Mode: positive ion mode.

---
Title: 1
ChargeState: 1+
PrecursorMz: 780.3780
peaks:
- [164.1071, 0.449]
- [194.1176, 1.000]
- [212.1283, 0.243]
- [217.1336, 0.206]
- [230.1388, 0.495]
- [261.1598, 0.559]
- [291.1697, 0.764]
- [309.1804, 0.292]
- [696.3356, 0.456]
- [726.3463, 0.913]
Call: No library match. Formula: undetermined. Mass differences fit 3 H2O to 726.3463. Eluted at 129 s.

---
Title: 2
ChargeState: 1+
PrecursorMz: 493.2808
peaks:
- [98.0964, 0.076, "C6H12N+"]
- [119.0491, 0.095, "C8H7O+"]
- [120.0569, 0.060, "C8H8O+•"]
- [155.1179, 0.177, "C8H15N2O+"]
- [229.2023, 0.094, "C11H25N4O+"]
- [251.0701, 0.133, "C16H11O3+"]
- [265.0856, 0.304, "C17H13O3+"]
- [450.2386, 0.054, "C26H32N3O4+"]
- [464.2541, 0.087, "C27H34N3O4+"]
- [493.2809, 1.000, "precursor"]
Call: Tentatively O=C1C2c3cc(ccc3OC2c2ccc(O)cc2)C2CC(O)=NCCCN1CCCCNCCCN2 or a related isomer (C28H36N4O4, [M+H]+). Likely class: 2-arylbenzofuran flavonoids. (p = 0.52). Eluted at 133 s.
Chance of each structure for C28H36N4O4 [M+H]+: O=C1C2c3cc(ccc3OC2c2ccc(O)cc2)C2CC(O)=NCCCN1CCCCNCCCN2, p=0.35 | O=C1CC2NCCCNCCCCN(CCCN1)C(=O)C=Cc1ccc(O)c(c1)Oc1ccc2cc1, p=0.12 | O=C1CC2NCCCNCCCCN(CCCN1)C(=O)C1c3c(cccc32)OC1c1ccc(O)cc1, p=0.11 | O=C1CC2NCCCCNCCCN(CCCN1)C(=O)C1c3cc2ccc3OC1c1ccc(O)cc1, p=0.06 | something else, p=0.36

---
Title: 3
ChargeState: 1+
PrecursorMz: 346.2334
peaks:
- [86.0965, 0.291, "C5H12N+"]
- [101.0710, 0.133, "C4H9N2O+"]
- [142.1227, 0.055, "C8H16NO+"]
- [143.1179, 0.054, "C7H15N2O+"]
- [187.1442, 1.000, "C9H19N2O2+"]
- [215.1392, 0.255, "C10H19N2O3+"]
Call: Tentatively Thr-Ile-Leu, CCC(C)C(NC(=O)C(N)C(C)O)C(=O)NC(CC(C)C)C(=O)O or a related isomer (C16H31N3O5, [M+H]+). Likely class: Polypeptides. (p = 0.51). Eluted at 136 s.
Chance of each structure for C16H31N3O5 [M+H]+: Thr-Ile-Leu, CCC(C)C(NC(=O)C(N)C(C)O)C(=O)NC(CC(C)C)C(=O)O, p=0.09 | Thr-Ile-Ile, CCC(C)C(NC(=O)C(NC(=O)C(N)C(C)O)C(C)CC)C(=O)O, p=0.05 | Thr-Leu-Leu, CC(C)CC(NC(=O)C(CC(C)C)NC(=O)C(N)C(C)O)C(=O)O, p=0.05 | Thr-Leu-Ile, CCC(C)C(NC(=O)C(CC(C)C)NC(=O)C(N)C(C)O)C(=O)O, p=0.04 | something else, p=0.77

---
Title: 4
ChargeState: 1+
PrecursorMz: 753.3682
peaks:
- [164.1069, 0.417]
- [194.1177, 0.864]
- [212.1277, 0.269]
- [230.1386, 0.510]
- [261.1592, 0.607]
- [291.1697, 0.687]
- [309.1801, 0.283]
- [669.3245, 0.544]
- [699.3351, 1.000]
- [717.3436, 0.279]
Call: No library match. Formula: undetermined. Mass differences fit 3 H2O to 699.3351. Eluted at 133 s.

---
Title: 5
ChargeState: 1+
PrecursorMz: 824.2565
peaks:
- [153.0549, 0.041, "C8H9O3+"]
- [181.0371, 0.083]
- [196.0604, 0.578, "C9H10NO4+"]
- [224.0555, 1.000, "C10H10NO5+"]
- [242.0658, 0.569, "C10H12NO6+"]
Call: Tentative composition C32H46N3O22+. This ion alone may not settle the call. (p = 0.73). Eluted at 126 s.

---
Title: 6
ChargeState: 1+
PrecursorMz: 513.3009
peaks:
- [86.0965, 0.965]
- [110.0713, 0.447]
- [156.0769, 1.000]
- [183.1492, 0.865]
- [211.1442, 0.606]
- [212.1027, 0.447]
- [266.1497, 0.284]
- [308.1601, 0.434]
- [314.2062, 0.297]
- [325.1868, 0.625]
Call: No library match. Formula: undetermined. Fragments with one fitting formula: 86.0965 C5H12N+. Possible markers: 86.0965 (leucine or isoleucine immonium). Eluted at 123 s.

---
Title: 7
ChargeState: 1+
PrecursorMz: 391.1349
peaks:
- [110.0600, 0.052, "C6H8NO+"]
- [123.0439, 0.042, "C7H7O2+"]
- [138.0549, 0.053, "C7H8NO2+"]
- [166.0498, 0.928, "C8H8NO3+"]
- [194.0446, 1.000, "C9H8NO4+"]
- [212.0553, 0.229, "C9H10NO5+"]
Call: [M+NH4]+ of C15H19NO10; probably DIMBOA + O-Hex, COc1ccc2c(c1)OC(OC1OC(CO)C(O)C(O)C1O)C(=O)N2O or a near isomer. Likely class: Organooxygen compounds. (p = 0.90). Eluted at 123 s.
Chance of each structure for C15H19NO10 [M+NH4]+: DIMBOA + O-Hex, COc1ccc2c(c1)OC(OC1OC(CO)C(O)C(O)C1O)C(=O)N2O, p=0.90 | something else, p=0.10

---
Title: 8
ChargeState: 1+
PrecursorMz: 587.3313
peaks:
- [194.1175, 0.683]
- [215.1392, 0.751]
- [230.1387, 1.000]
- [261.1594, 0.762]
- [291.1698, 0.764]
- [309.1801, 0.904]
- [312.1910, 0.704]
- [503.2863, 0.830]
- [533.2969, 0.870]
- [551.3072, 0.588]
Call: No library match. Tentative formulas, best first: C32H47N2O8+ 0.23. Eluted at 126 s.

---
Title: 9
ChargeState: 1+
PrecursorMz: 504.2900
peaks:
- [86.0964, 0.233, "C5H12N+"]
- [116.0706, 0.244, "C5H10NO2+"]
- [164.1070, 0.383, "C10H14NO+"]
- [194.1174, 0.213, "C11H16NO2+"]
- [212.1281, 0.583, "C11H18NO3+"]
- [230.1386, 1.000, "C11H20NO4+"]
- [277.1906, 0.776, "C16H25N2O2+"]
- [305.1852, 0.661]
- [325.2118, 0.427, "C17H29N2O4+"]
- [420.2491, 0.438, "C22H34N3O5+"]
Call: Tentative composition C23H42N3O9+. (p = 0.68). Eluted at 120 s.

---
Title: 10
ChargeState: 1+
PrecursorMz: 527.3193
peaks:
- [86.0965, 1.000, "C5H12N+"]
- [180.1131, 0.201, "C9H14N3O+"]
- [181.0972, 0.143, "C9H13N2O2+"]
- [189.1233, 0.164, "C8H17N2O3+"]
- [199.1804, 0.151, "C11H23N2O+"]
- [208.1081, 0.623, "C10H14N3O2+"]
- [209.0920, 0.139, "C10H13N2O3+"]
- [294.1805, 0.097, "C15H24N3O3+"]
- [407.2654, 0.113, "C21H35N4O4+"]
- [509.3080, 0.375, "C24H41N6O6+"]
Call: C24H43N6O7+; most likely C24H42N6O7 as [M+H]+. No structure assigned. (p = 0.83). Eluted at 125 s.

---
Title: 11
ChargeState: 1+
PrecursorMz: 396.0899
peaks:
- [136.0756, 0.053, "C8H10NO+"]
- [185.0421, 1.000, "C6H10NaO5+"]
- [203.0525, 0.182, "C6H12NaO6+"]
- [231.0475, 0.432, "C7H12NaO7+"]
- [237.1233, 0.158]
- [379.0880, 0.059]
- [396.0904, 0.130, "precursor"]
Call: [M+Na]+ of C15H19NO10; probably DIMBOA + O-Hex, COc1ccc2c(c1)OC(OC1OC(CO)C(O)C(O)C1O)C(=O)N2O or a near isomer. (p = 0.85). Eluted at 124 s.
Chance of each structure for C15H19NO10 [M+Na]+: DIMBOA + O-Hex, COc1ccc2c(c1)OC(OC1OC(CO)C(O)C(O)C1O)C(=O)N2O, p=0.85 | something else, p=0.15

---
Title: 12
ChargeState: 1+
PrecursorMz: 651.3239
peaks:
- [194.1175, 0.868, "C11H16NO2+"]
- [212.1281, 0.640, "C11H18NO3+"]
- [230.1387, 0.984, "C11H20NO4+"]
- [261.1594, 0.964, "C15H21N2O2+"]
- [279.1334, 0.874, "C14H19N2O4+"]
- [291.1697, 0.900, "C16H23N2O3+"]
- [309.1801, 1.000, "C16H25N2O4+"]
- [376.1868, 0.698, "C19H26N3O5+"]
- [567.2812, 0.864]
- [597.2920, 0.760, "C31H41N4O8+"]
Call: C31H47N4O11+; most likely C31H46N4O11 as [M+H]+. No structure assigned. (p = 0.81). Eluted at 127 s.

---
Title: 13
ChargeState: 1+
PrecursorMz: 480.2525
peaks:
- [86.0965, 1.000, "C5H12N+"]
- [102.0550, 0.243, "C4H8NO2+"]
- [128.1069, 0.734, "C7H14NO+"]
- [173.1285, 0.875, "C8H17N2O2+"]
- [197.1285, 0.271, "C10H17N2O2+"]
- [201.1234, 0.487, "C9H17N2O3+"]
- [215.1391, 0.695, "C10H19N2O3+"]
- [227.1754, 0.492, "C12H23N2O2+"]
- [243.1336, 0.237, "C11H19N2O4+"]
- [255.1702, 0.325, "C13H23N2O3+"]
Call: Tentative composition C20H38N3O10+. This ion alone may not settle the call. (p = 0.75). Eluted at 122 s.

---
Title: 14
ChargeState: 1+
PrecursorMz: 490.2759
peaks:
- [86.0965, 0.252, "C5H12N+"]
- [164.1070, 0.282, "C10H14NO+"]
- [194.1176, 0.199, "C11H16NO2+"]
- [212.1281, 0.208, "C11H18NO3+"]
- [215.1392, 0.281, "C10H19N2O3+"]
- [230.1387, 0.712, "C11H20NO4+"]
- [261.1594, 0.322, "C15H21N2O2+"]
- [406.2337, 1.000, "C21H32N3O5+"]
- [436.2439, 0.247, "C22H34N3O6+"]
- [454.2547, 0.715, "C22H36N3O7+"]
Call: C22H40N3O9+; most likely C22H39N3O9 as [M+H]+. No structure assigned. Likely class: Carboxylic acids and derivatives. (p = 0.79). Eluted at 120 s.

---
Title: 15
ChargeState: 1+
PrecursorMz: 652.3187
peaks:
- [164.1070, 0.606, "C10H14NO+"]
- [194.1175, 0.811, "C11H16NO2+"]
- [212.1281, 0.366, "C11H18NO3+"]
- [230.1387, 1.000]
- [261.1594, 0.711, "C15H21N2O2+"]
- [291.1697, 0.552, "C16H23N2O3+"]
- [309.1801, 0.423, "C16H25N2O4+"]
- [568.2768, 0.794]
- [598.2874, 0.745, "C30H40N5O8+"]
- [616.2980, 0.424, "C30H42N5O9+"]
Call: C30H46N5O11+; most likely C30H45N5O11 as [M+H]+. No structure assigned. (p = 0.73). Eluted at 131 s.

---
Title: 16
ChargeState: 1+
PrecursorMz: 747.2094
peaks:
- [110.0600, 0.045, "C6H8NO+"]
- [138.0549, 0.045, "C7H8NO2+"]
- [166.0499, 0.871, "C8H8NO3+"]
- [194.0447, 1.000, "C9H8NO4+"]
- [212.0553, 0.329, "C9H10NO5+"]
Call: Tentative composition C30H39N2O20+. Likely class: Organooxygen compounds. (p = 0.88). Eluted at 124 s.
Chance of each structure for C15H19NO10 [2M+H]+: DIMBOA + O-Hex, COc1ccc2c(c1)OC(OC1OC(CO)C(O)C(O)C1O)C(=O)N2O, p=0.30 | something else, p=0.70

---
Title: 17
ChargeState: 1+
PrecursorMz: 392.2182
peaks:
- [86.0965, 0.130, "C5H12N+"]
- [166.0499, 0.079, "C8H8NO3+"]
- [167.0535, 0.082]
- [182.0812, 0.053, "C9H12NO3+"]
- [183.1492, 0.198, "C10H19N2O+"]
- [194.0447, 0.076, "C9H8NO4+"]
- [195.0482, 0.099]
- [211.1442, 0.163, "C11H19N2O2+"]
- [279.1335, 1.000, "C14H19N2O4+"]
- [392.2182, 0.163, "precursor"]
Call: Tentatively Ile-Pro-Tyr, CCC(C)C(N)C(=O)N1CCCC1C(=O)NC(Cc1ccc(O)cc1)C(=O)O or a related isomer (C20H29N3O5, [M+H]+). (p = 0.52). Eluted at 125 s.
Chance of each structure for C20H29N3O5 [M+H]+: Ile-Pro-Tyr, CCC(C)C(N)C(=O)N1CCCC1C(=O)NC(Cc1ccc(O)cc1)C(=O)O, p=0.19 | Leu-Pro-Tyr, CC(C)CC(N)C(=O)N1CCCC1C(=O)NC(Cc1ccc(O)cc1)C(=O)O, p=0.18 | something else, p=0.63

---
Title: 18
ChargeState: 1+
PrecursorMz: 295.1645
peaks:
- [86.0965, 0.157, "C5H12N+"]
- [91.0541, 0.045, "C7H7+"]
- [119.0492, 0.083, "C8H7O+"]
- [136.0757, 1.000, "C8H10NO+"]
- [137.0596, 0.062, "C8H9O2+"]
- [179.0703, 0.236, "C10H11O3+"]
- [196.0969, 0.467, "C10H14NO3+"]
- [295.1649, 0.072, "precursor"]
Call: Tentatively COC(=O)C(Cc1ccc(O)cc1)NC(=O)C(N)C(C)C or a related isomer (C15H22N2O4, [M+H]+). Likely class: Carboxylic acids and derivatives. (p = 0.51). Eluted at 121 s.
Chance of each structure for C15H22N2O4 [M+H]+: COC(=O)C(Cc1ccc(O)cc1)NC(=O)C(N)C(C)C, p=0.51 | something else, p=0.49

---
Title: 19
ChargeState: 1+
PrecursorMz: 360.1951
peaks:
- [86.0965, 0.129, "C5H12N+"]
- [124.0393, 0.054, "C6H6NO2+"]
- [150.0583, 0.045, "C5H12NO2S+"]
- [183.1492, 0.157, "C10H19N2O+"]
- [211.1441, 0.140, "C11H19N2O2+"]
- [247.1109, 1.000, "C10H19N2O3S+"]
- [360.1954, 0.169, "precursor"]
Call: Tentatively Ile-Pro-Met, CCC(C)C(N)C(=O)N1CCCC1C(=O)NC(CCSC)C(=O)O or a related isomer (C16H29N3O4S, [M+H]+). (p = 0.53). Eluted at 123 s.
Chance of each structure for C16H29N3O4S [M+H]+: Ile-Pro-Met, CCC(C)C(N)C(=O)N1CCCC1C(=O)NC(CCSC)C(=O)O, p=0.24 | Leu-Pro-Met, CSCCC(NC(=O)C1CCCN1C(=O)C(N)CC(C)C)C(=O)O, p=0.08 | something else, p=0.68

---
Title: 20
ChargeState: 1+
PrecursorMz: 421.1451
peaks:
- [137.0471, 0.064]
- [153.0543, 0.067, "C8H9O3+"]
- [181.0369, 0.140, "C8H7NO4+•"]
- [196.0604, 0.674, "C9H10NO4+"]
- [224.0554, 1.000, "C10H10NO5+"]
- [242.0657, 0.156, "C10H12NO6+"]
Call: [M+NH4]+ of C16H21NO11; probably COc1ccc2c(c1OC)OC(OC1OC(CO)C(O)C(O)C1O)C(=O)N2O or a near isomer. Likely class: Organooxygen compounds. (p = 0.72). Eluted at 125 s.
Chance of each structure for C16H21NO11 [M+NH4]+: COc1ccc2c(c1OC)OC(OC1OC(CO)C(O)C(O)C1O)C(=O)N2O, p=0.72 | something else, p=0.28

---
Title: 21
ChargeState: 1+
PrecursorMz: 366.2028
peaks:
- [86.0965, 0.072, "C5H12N+"]
- [136.0757, 1.000, "C8H10NO+"]
- [173.1285, 0.052, "C8H17N2O2+"]
- [207.1128, 0.655, "C11H15N2O2+"]
- [235.1075, 0.127, "C12H15N2O3+"]
- [295.1643, 0.047, "C15H23N2O4+"]
Call: Tentatively Ala-Tyr-Leu, CC(C)CC(NC(=O)C(Cc1ccc(O)cc1)NC(=O)C(C)N)C(=O)O or a related isomer (C18H27N3O5, [M+H]+). (p = 0.52). Eluted at 126 s.

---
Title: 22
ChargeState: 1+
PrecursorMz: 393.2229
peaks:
- [86.0964, 0.292, "C5H12N+"]
- [128.1069, 1.000, "C7H14NO+"]
- [160.0968, 0.040, "C7H14NO3+"]
- [164.1069, 0.042, "C10H14NO+"]
- [227.1754, 0.062, "C12H23N2O2+"]
- [230.1384, 0.045, "C11H20NO4+"]
- [231.1702, 0.150, "C11H23N2O3+"]
- [273.1804, 0.511, "C13H25N2O4+"]
- [309.1800, 0.143, "C16H25N2O4+"]
Call: C17H33N2O8+; most likely C17H32N2O8 as [M+H]+. No structure assigned. Likely class: Carboxylic acids and derivatives. (p = 0.87). Eluted at 131 s.

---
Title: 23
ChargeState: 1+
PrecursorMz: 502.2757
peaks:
- [130.0862, 0.540, "C6H12NO2+"]
- [194.1175, 0.494, "C11H16NO2+"]
- [212.1281, 0.561, "C11H18NO3+"]
- [227.1390, 0.867, "C11H19N2O3+"]
- [230.1386, 1.000, "C11H20NO4+"]
- [261.1594, 0.774, "C15H21N2O2+"]
- [291.1696, 0.570, "C16H23N2O3+"]
- [309.1800, 0.973, "C16H25N2O4+"]
- [418.2335, 0.872, "C22H32N3O5+"]
- [466.2545, 0.738, "C23H36N3O7+"]
Call: Tentative composition C23H40N3O9+. (p = 0.65). Eluted at 121 s.

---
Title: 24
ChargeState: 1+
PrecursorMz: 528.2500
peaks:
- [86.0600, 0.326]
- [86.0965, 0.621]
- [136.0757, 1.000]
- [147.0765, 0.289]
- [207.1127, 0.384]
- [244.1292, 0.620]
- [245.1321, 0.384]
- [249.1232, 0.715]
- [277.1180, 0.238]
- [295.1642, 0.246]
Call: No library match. Formula: undetermined. Fragments with one fitting formula: 86.0965 C5H12N+, 86.0600 C4H8NO+. Possible markers: 86.0965 (leucine or isoleucine immonium). Eluted at 135 s.

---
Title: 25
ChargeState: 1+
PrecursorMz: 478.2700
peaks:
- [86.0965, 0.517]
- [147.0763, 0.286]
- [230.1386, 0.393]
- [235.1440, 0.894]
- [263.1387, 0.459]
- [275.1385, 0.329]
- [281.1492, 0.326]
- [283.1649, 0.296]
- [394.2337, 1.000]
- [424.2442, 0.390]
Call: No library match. Formula: undetermined. Fragments with one fitting formula: 147.0763 C5H11N2O3+, 86.0965 C5H12N+. Possible markers: 86.0965 (leucine or isoleucine immonium). Eluted at 133 s.

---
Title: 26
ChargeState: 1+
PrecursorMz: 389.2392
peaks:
- [86.0965, 1.000, "C5H12N+"]
- [131.0814, 0.085, "C5H11N2O2+"]
- [159.0766, 0.124, "C6H11N2O3+"]
- [159.1130, 0.140, "C7H15N2O2+"]
- [173.1285, 0.435, "C8H17N2O2+"]
- [187.1081, 0.085, "C8H15N2O3+"]
- [189.1233, 0.261, "C8H17N2O3+"]
- [201.1234, 0.183, "C9H17N2O3+"]
- [231.1703, 0.345, "C11H23N2O3+"]
- [240.1343, 0.371, "C11H18N3O3+"]
Call: C17H33N4O6+; most likely C17H32N4O6 as [M+H]+. No structure assigned. (p = 0.89). Eluted at 119 s.

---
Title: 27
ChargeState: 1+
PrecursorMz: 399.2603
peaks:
- [86.0965, 0.884, "C5H12N+"]
- [116.0706, 0.688, "C5H10NO2+"]
- [157.1337, 0.951, "C8H17N2O+"]
- [183.1493, 0.782, "C10H19N2O+"]
- [185.1285, 1.000, "C9H17N2O2+"]
- [211.1442, 0.605, "C11H19N2O2+"]
- [215.1396, 0.424, "C10H19N2O3+"]
- [284.1964, 0.232, "C14H26N3O3+"]
- [286.1756, 0.589, "C13H24N3O4+"]
- [399.2602, 0.339, "precursor"]
Call: Tentatively CCC(C)C(N)C(=O)NC(C)C(=O)NC(C(=O)N1CCCC1C(=O)O)C(C)C or a related isomer (C19H34N4O5, [M+H]+). (p = 0.50). Eluted at 129 s.

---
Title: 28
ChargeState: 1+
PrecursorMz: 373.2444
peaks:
- [83.0604, 0.185, "C4H7N2+"]
- [84.0445, 0.183, "C4H6NO+"]
- [86.0965, 1.000, "C5H12N+"]
- [129.0658, 0.349, "C5H9N2O2+"]
- [132.1019, 0.759, "C6H14NO2+"]
- [196.1444, 0.954, "C10H18N3O+"]
- [197.1284, 0.652, "C10H17N2O2+"]
- [214.1550, 0.388, "C10H20N3O2+"]
- [224.1394, 0.293, "C11H18N3O2+"]
- [355.2341, 0.379, "C17H31N4O4+"]
Call: Tentatively Gln-Leu-Ile, CCC(C)C(NC(=O)C(CC(C)C)NC(=O)C(N)CCC(N)=O)C(=O)O or a related isomer (C17H32N4O5, [M+H]+). (p = 0.52). Eluted at 128 s.
Chance of each structure for C17H32N4O5 [M+H]+: Gln-Ile-Leu, CCC(C)C(NC(=O)C(N)CCC(N)=O)C(=O)NC(CC(C)C)C(=O)O, p=0.08 | Gln-Leu-Ile, CCC(C)C(NC(=O)C(CC(C)C)NC(=O)C(N)CCC(N)=O)C(=O)O, p=0.05 | Gln-Leu-Leu, CC(C)CC(NC(=O)C(CC(C)C)NC(=O)C(N)CCC(N)=O)C(=O)O, p=0.05 | something else, p=0.82

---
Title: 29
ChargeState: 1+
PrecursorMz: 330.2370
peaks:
- [86.0965, 0.490, "C5H12N+"]
- [116.1070, 0.472, "C6H14NO+"]
- [123.1167, 0.114, "C9H15+"]
- [130.0863, 0.214, "C6H12NO2+"]
- [171.1492, 1.000, "C9H19N2O+"]
- [173.1283, 0.076, "C8H17N2O2+"]
- [185.1648, 0.416, "C10H21N2O+"]
- [199.1441, 0.434, "C10H19N2O2+"]
- [213.1598, 0.136, "C11H21N2O2+"]
- [231.1700, 0.099, "C11H23N2O3+"]
Call: C16H32N3O4+; most likely C16H31N3O4 as [M+H]+. No structure assigned. A better scan would help confirm this. (p = 0.76). Eluted at 129 s.

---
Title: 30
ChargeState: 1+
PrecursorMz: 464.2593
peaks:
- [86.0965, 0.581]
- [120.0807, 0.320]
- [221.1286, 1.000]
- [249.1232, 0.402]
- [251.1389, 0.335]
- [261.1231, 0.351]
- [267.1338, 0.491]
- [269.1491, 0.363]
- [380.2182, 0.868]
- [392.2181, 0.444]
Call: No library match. Formula: undetermined. Fragments with one fitting formula: 120.0807 C8H10N+, 86.0965 C5H12N+. Possible markers: 120.0807 (phenylalanine immonium), 86.0965 (leucine or isoleucine immonium). Eluted at 131 s.

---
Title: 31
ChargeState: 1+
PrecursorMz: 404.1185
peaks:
- [137.0471, 0.122, "C7H7NO2+•"]
- [153.0546, 0.092, "C8H9O3+"]
- [179.0576, 0.051]
- [181.0369, 0.198, "C8H7NO4+•"]
- [196.0604, 0.755, "C9H10NO4+"]
- [224.0555, 1.000, "C10H10NO5+"]
Call: Tentatively COc1ccc2c(c1OC)OC(OC1OC(CO)C(O)C(O)C1O)C(=O)N2O or a related isomer (C16H21NO11, [M+H]+). Likely class: Organooxygen compounds. (p = 0.58). Eluted at 125 s.
Chance of each structure for C16H21NO11 [M+H]+: COc1ccc2c(c1OC)OC(OC1OC(CO)C(O)C(O)C1O)C(=O)N2O, p=0.58 | COc1cc2c(cc1OC)N(O)C(=O)C(OC1OC(CO)C(O)C(O)C1O)O2 (in silico), p=0.03 | something else, p=0.39

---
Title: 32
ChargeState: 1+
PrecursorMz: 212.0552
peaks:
- [95.0491, 0.185, "C6H7O+"]
- [110.0600, 0.332, "C6H8NO+"]
- [122.0599, 0.119, "C7H8NO+"]
- [123.0439, 0.125, "C7H7O2+"]
- [138.0549, 0.129, "C7H8NO2+"]
- [149.0471, 0.055]
- [151.0264, 0.074]
- [166.0498, 1.000, "C8H8NO3+"]
- [194.0447, 0.729, "C9H8NO4+"]
Call: [M+H]+ of C9H9NO5, probably DIMBOA, COc1ccc2c(c1)OC(O)C(=O)N2O. Likely class: Benzoxazines. (p = 0.80). Eluted at 132 s.
Chance of each structure for C9H9NO5 [M+H]+: DIMBOA, COc1ccc2c(c1)OC(O)C(=O)N2O, p=0.80 | something else, p=0.20

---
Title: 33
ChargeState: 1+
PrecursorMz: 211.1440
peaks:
- [86.0965, 0.475, "C5H12N+"]
- [91.0543, 0.557, "C7H7+"]
- [98.0601, 0.142, "C5H8NO+"]
- [114.0913, 0.050, "C6H12NO+"]
- [138.1278, 0.045, "C9H16N+"]
- [168.0741, 0.031]
- [179.0703, 0.056]
- [183.1491, 0.079, "C10H19N2O+"]
- [193.0859, 0.053]
- [211.1443, 1.000, "precursor"]
Call: [M+H]+ of C11H18N2O2; probably Cyclo(proline-leucine), CC(C)CC1NC(=O)C2CCCN2C1=O or a near isomer. Likely class: Carboxylic acids and derivatives. (p = 0.70). Eluted at 136 s.
Chance of each structure for C11H18N2O2 [M+H]+: Cyclo(proline-leucine), CC(C)CC1NC(=O)C2CCCN2C1=O, p=0.48 | CC(C)CC1C(=O)NC2CCCN2C1=O, p=0.10 | something else, p=0.42

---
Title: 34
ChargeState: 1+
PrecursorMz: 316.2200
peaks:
- [86.0965, 0.839, "C5H12N+"]
- [132.1018, 0.060, "C6H14NO2+"]
- [157.1336, 1.000, "C8H17N2O+"]
- [185.1284, 0.283, "C9H17N2O2+"]
Call: C15H30N3O4+; most likely C15H29N3O4 as [M+H]+. No structure assigned. (p = 0.74). Eluted at 132 s.
Chance of each structure for C15H29N3O4 [M+H]+: Leu-Ala-Leu, CC(C)CC(N)C(=O)NC(C)C(=O)NC(CC(C)C)C(=O)O, p=0.18 | Ala-Ile-Ile, CCC(C)C(NC(=O)C(NC(=O)C(C)N)C(C)CC)C(=O)O, p=0.05 | Ile-Ala-Ile, CCC(C)C(N)C(=O)NC(C)C(=O)NC(C(=O)O)C(C)CC, p=0.05 | Ile-Ala-Leu, CCC(C)C(N)C(=O)NC(C)C(=O)NC(CC(C)C)C(=O)O, p=0.04 | something else, p=0.68

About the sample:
Organism: Zea mays, Bacillus subtilis
Acquired on: Q-Exactive
Preparation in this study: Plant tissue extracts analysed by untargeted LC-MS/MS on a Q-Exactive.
Sample: time: time point T1; material: seed
Study: Corn Time Laps II
Keywords: plant microbe interaction, non-targted metabolomics
